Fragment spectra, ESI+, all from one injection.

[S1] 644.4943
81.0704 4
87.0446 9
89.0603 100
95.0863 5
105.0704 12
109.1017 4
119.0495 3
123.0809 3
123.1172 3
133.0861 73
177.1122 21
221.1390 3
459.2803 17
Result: Ion C32H70NO11+, likely [M+NH4]+ of C32H66O11; structure open. Likely class: Organooxygen compounds. tR 644 s.
Peaks: m/z 459.2803 C20H43O11+; m/z 177.1122 C8H17O4+; m/z 133.0861 C6H13O3+; m/z 105.0704 C8H9+; m/z 95.0863 C7H11+; m/z 89.0603 C4H9O2+; m/z 87.0446 C4H7O2+
Structure candidates for C32H66O11 [M+NH4]+, most likely first: 0.37 CCCCCCCCCCCCOCCOCCOCCOCCOCCOCCOCCOCCOCCOCCO; 0.06 CC(C)CC(C)CC(CC(C)C)OCCOCCOCCOCCOCCOCCOCCOCCOCCOCCO; 0.04 CCCCCCCCCCC(C)OCCOCCOCCOCCOCCOCCOCCOCCOCCOCCO (in silico); 0.53 none of these

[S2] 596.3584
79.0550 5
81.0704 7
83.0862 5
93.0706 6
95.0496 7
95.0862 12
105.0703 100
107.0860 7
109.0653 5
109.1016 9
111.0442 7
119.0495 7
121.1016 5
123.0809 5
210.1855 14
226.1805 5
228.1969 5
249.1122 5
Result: Ranked ion formulas (unconfirmed): C35H50NO7+, score 0.83. Under C35H50NO7+: assigned ions: 249.1122 C14H17O4+, 228.1969 C13H26NO2+, 226.1805 C13H24NO2+, 210.1855 C13H24NO+, 119.0495 C8H7O+, 111.0442 C6H7O2+, 109.1016 C8H13+, 109.0653 C7H9O+, 107.0860 C8H11+, 105.0703 C8H9+, 95.0862 C7H11+, 95.0496 C6H7O+, 93.0706 C7H9+, 83.0862 C6H11+, 81.0704 C6H9+, 79.0550 C6H7+. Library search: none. tR 648 s.

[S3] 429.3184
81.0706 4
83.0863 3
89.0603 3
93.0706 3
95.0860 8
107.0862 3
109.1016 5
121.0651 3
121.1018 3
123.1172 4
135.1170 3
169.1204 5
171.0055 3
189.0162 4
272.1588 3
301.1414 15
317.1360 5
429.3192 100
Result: Small ions: 135.1170 C10H15+, 123.1172 C9H15+, 121.0651 C8H9O+, 109.1016 C8H13+, 107.0862 C8H11+, 95.0860 C7H11+, 93.0706 C7H9+, 89.0603 C4H9O2+. Often a marker: 89.0603 (polyethylene glycol unit); isomers are possible. No formula scored well. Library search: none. tR 654 s.

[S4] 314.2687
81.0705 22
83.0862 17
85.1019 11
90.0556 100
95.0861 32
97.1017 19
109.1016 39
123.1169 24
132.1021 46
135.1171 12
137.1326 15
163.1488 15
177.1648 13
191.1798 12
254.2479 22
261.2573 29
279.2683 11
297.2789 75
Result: Likely 2-(pentadecanoylamino)propanoic acid, CCCCCCCCCCCCCCC(=O)NC(C)C(=O)O or a close isomer (C18H35NO3, [M+H]+). tR 659 s.
Peaks: m/z 254.2479 C16H32NO+ (C2H4O2 lost); m/z 163.1488 C12H19+; m/z 137.1326 C10H17+; m/z 135.1171 C10H15+; m/z 132.1021 C6H14NO2+; m/z 123.1169 C9H15+; m/z 109.1016 C8H13+; m/z 97.1017 C7H13+; m/z 95.0861 C7H11+; m/z 90.0556 C3H8NO2+; m/z 85.1019 C6H13+; m/z 83.0862 C6H11+; m/z 81.0705 C6H9+
Structure candidates for C18H35NO3 [M+H]+, most likely first: 0.20 2-(pentadecanoylamino)propanoic acid, CCCCCCCCCCCCCCC(=O)NC(C)C(=O)O; 0.80 none of these

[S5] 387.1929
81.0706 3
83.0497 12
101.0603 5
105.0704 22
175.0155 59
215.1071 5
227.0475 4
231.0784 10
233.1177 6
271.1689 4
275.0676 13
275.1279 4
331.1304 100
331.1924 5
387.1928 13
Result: Neutral losses: C4H8 to 331.1304. Small ions: 105.0704 C8H9+, 83.0497 C5H7O+. Ranked ion formulas (unconfirmed): C24H28NaO3+, score 0.14. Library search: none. tR 675 s.

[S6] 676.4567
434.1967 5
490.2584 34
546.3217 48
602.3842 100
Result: Ranked ion formulas (unconfirmed): C42H62NO6+, score 0.63. Under C42H62NO6+: peaks explained: 602.3842 C38H52NO5+, 546.3217 C34H44NO5+, 490.2584 C30H36NO5+, 434.1967 C26H28NO5+. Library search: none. tR 722 s.

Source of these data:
Organism listed for the study: Lingulodinium
Mass spectrometer: Q Exactive
This injection: material: sea spray aerosol (PPL extracted); setting: coastal pier, red tide bloom; method: positive mode
Title: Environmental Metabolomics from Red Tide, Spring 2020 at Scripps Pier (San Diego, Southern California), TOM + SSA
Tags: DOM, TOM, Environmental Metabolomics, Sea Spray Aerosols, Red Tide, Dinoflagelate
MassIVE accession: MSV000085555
